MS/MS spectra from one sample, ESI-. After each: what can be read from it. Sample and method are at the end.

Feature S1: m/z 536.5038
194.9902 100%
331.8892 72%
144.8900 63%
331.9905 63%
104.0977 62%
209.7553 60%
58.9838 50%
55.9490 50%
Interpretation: Ion formula probably C34H66NO3-. Much of the strong signal is not assigned to this ion. Eluted at 566 s. Energy setting: 35.

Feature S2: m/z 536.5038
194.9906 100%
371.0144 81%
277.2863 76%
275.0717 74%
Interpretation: Ion formula probably C34H66NO3-. Much of the strong signal is not assigned to this ion. Eluted at 572 s. Energy setting: 35.

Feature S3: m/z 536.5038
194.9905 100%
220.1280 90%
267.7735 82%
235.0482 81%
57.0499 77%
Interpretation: Ion formula probably C34H66NO3-. Much of the strong signal is not assigned to this ion. Eluted at 583 s. Energy setting: 35.

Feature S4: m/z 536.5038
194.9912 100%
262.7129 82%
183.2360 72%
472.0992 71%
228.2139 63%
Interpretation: Ion formula probably C34H66NO3-. Much of the strong signal is not assigned to this ion. Eluted at 589 s. Energy setting: 35.

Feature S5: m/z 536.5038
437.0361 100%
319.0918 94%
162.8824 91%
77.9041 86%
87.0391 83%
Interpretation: Ion formula probably C34H66NO3-. Much of the strong signal is not assigned to this ion. Eluted at 592 s. Energy setting: 35.

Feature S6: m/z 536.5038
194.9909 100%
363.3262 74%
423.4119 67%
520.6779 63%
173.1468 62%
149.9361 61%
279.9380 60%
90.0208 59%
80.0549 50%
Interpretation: Ion formula probably C34H66NO3-. Much of the strong signal is not assigned to this ion. Eluted at 594 s. Energy setting: 35.

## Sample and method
Sample origin: Homo sapiens
MS platform: Thermo LTQ XL
Study design: Lipidomic profiling of lung tissue from non-small cell lung cancer patients (adenocarcinoma and squamous cell carcinoma) to find discriminant lipids. Tumor tissue was compared with paired adjacent and distant normal tissue, with discovery and validation sets.
Material: lung tissue
Run type: standard
Sample metadata: chromatography: Reversed phase; ACQUITY UPLC BEH C18 (50 x 2.1mm,1.7um)
Dataset: Tissue Lipidomic Profiling for Detection of Non-Small Cell Lung Cancer
